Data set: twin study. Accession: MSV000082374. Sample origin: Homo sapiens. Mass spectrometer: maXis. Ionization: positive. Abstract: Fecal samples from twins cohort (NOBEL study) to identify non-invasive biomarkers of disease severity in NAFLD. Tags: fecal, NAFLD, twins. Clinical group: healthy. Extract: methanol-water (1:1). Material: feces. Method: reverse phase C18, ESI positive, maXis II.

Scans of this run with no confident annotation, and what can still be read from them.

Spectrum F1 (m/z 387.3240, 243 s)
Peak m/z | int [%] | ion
81.070 | 5 | C6H9+
95.082 | 6 | 
107.087 | 5 | 
109.103 | 5 | 
149.133 | 11 | 
163.146 | 6 | 
187.148 | 6 | C14H19+
189.162 | 7 | 
215.178 | 10 | C16H23+ (loss of C10H20O2)
217.194 | 8 | C16H25+ (loss of C10H18O2)
229.194 | 6 | C17H25+ (loss of C9H18O2)
255.208 | 8 | 
325.289 | 10 | C24H37+ (loss of C2H6O2)
351.304 | 25 | C26H39+ (loss of 2 H2O)
352.307 | 11 | 
369.314 | 29 | C26H41O+ (loss of H2O)
370.314 | 9 | 
387.325 | 100 | C26H43O2+ precursor
Annotation: Best ion formula, uncertain: C26H43O2+. Confidence 0.80.
Chance of each structure for C26H42O2 [M+H]+: 0.05 CC(=O)CCC(C)C1CCC2C3CC=C4CC(C)(O)CCC4(C)C3CCC12C; 0.04 CC(=O)CCCC(C)C1CCC2C3CC=C4CC(O)CCC4(C)C3CCC12C; 0.03 CCC1(O)CCC2(C)C(=CCC3C2CCC2(C)C(C(C)CCC=O)CCC32)C1; 0.88 other

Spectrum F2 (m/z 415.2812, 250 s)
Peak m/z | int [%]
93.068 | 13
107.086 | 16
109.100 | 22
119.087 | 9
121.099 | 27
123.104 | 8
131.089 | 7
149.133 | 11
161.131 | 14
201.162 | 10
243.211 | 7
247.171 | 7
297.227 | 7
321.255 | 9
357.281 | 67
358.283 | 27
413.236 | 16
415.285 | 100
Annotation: Low-mass fragments fit 149.133 C11H17+, 107.086 C8H11+. No confident formula. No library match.

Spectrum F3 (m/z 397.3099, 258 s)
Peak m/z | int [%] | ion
93.071 | 15 | 
95.085 | 11 | C7H11+
97.100 | 6 | C7H13+
107.086 | 9 | C8H11+
109.101 | 8 | C8H13+
119.083 | 10 | 
131.085 | 8 | C10H11+
133.103 | 6 | 
145.101 | 16 | C11H13+
199.149 | 6 | C15H19+ (loss of C12H22O2)
213.164 | 17 | C16H21+ (loss of C11H20O2)
215.176 | 9 | 
227.173 | 8 | 
254.203 | 7 | C19H26+•
289.216 | 8 | C19H29O2+ (loss of C8H12)
301.214 | 7 | C20H29O2+ (loss of C7H12)
303.228 | 7 | 
397.310 | 100 | C27H41O2+ precursor
Annotation: Best ion formula, uncertain: C27H41O2+. Confidence 0.80.

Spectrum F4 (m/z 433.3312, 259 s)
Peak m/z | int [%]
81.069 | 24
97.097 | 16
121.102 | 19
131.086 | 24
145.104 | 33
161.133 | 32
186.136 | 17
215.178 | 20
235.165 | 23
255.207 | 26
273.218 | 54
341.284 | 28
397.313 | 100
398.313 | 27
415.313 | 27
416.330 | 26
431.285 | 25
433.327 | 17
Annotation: The ion is C27H45O4+. Some main peaks are unassigned, so the spectrum may be mixed.

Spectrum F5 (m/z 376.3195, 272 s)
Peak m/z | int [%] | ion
149.132 | 5 | C11H17+
163.147 | 10 | C12H19+
177.127 | 7 | C12H17O+ (loss of C12H25NO)
177.163 | 5 | C13H21+ (loss of C11H21NO2)
180.141 | 6 | 
193.158 | 4 | C13H21O+ (loss of C11H21NO)
203.178 | 4 | C15H23+ (loss of C9H19NO2)
323.271 | 32 | C24H35+ (loss of 2 H2O + NH3)
324.276 | 6 | 
341.282 | 64 | C24H37O+ (loss of H2O + NH3)
342.286 | 13 | 
343.292 | 5 | 
358.309 | 100 | C24H40NO+ (loss of H2O)
359.312 | 23 | 
360.314 | 5 | 
374.318 | 7 | 
376.319 | 22 | C24H42NO2+ precursor
Annotation: [M+H]+ of C24H41NO2; a weak lead is CC(CCC(N)=O)C1CCC2C3CCC4CC(O)CCC4(C)C3CCC12C or something close to it. Class: Steroids and steroid derivatives. Confidence 0.52.
Chance of each structure for C24H41NO2 [M+H]+: 0.36 CC(CCC(N)=O)C1CCC2C3CCC4CC(O)CCC4(C)C3CCC12C; 0.17 CC(CCC(N)=O)C1CCC2C3C(O)CC4CCCCC4(C)C3CCC12C; 0.47 other

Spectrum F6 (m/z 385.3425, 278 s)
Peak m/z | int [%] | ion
84.081 | 100 | C5H10N+
85.084 | 7 | 
99.093 | 6 | 
105.064 | 6 | 
117.065 | 6 | C4H9N2O2+
129.104 | 9 | 
130.088 | 12 | 
147.124 | 6 | 
156.099 | 7 | 
159.091 | 6 | 
222.188 | 8 | 
256.158 | 8 | 
263.134 | 7 | 
322.303 | 20 | 
333.244 | 7 | 
339.319 | 6 | 
372.909 | 7 | 
385.344 | 62 | C22H45N2O3+ precursor
Annotation: [M+H]+ of C22H44N2O3; a weak lead is Lys-C16:0, CCCCCCCCCCCCCCCC(=O)NC(CCCCN)C(=O)O or something close to it. Class: Carboxylic acids and derivatives. Confidence 0.58.
Chance of each structure for C22H44N2O3 [M+H]+: 0.09 Lys-C16:0, CCCCCCCCCCCCCCCC(=O)NC(CCCCN)C(=O)O; 0.05 2-amino-6-(hexadecanoylamino)hexanoic acid, CCCCCCCCCCCCCCCC(=O)NCCCCC(N)C(=O)O; 0.86 other

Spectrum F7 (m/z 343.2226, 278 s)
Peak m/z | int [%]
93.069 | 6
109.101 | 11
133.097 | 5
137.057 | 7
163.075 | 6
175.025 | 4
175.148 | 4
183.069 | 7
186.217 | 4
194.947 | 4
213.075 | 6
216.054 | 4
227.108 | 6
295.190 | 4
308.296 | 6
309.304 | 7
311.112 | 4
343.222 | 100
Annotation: Best ion formula, uncertain: C20H32NaO3+. This scan alone may not settle the call.

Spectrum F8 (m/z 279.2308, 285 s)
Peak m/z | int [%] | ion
81.070 | 58 | C6H9+ (loss of C12H22O2)
91.052 | 5 | 
95.085 | 57 | C7H11+ (loss of C11H20O2)
96.088 | 7 | 
109.101 | 28 | C8H13+ (loss of C10H18O2)
121.100 | 6 | C9H13+ (loss of C9H18O2)
123.116 | 19 | C9H15+ (loss of C9H16O2)
137.131 | 15 | 
149.129 | 5 | 
163.113 | 5 | 
173.133 | 5 | 
181.118 | 6 | 
191.143 | 8 | C13H19O+ (loss of C5H12O)
195.139 | 14 | 
209.151 | 21 | 
223.168 | 13 | C14H23O2+ (loss of C4H8)
262.224 | 5 | 
279.231 | 100 | C18H31O2+ precursor
Annotation: The ion is C18H31O2+. Class: Fatty Acyls. Confidence 1.00.
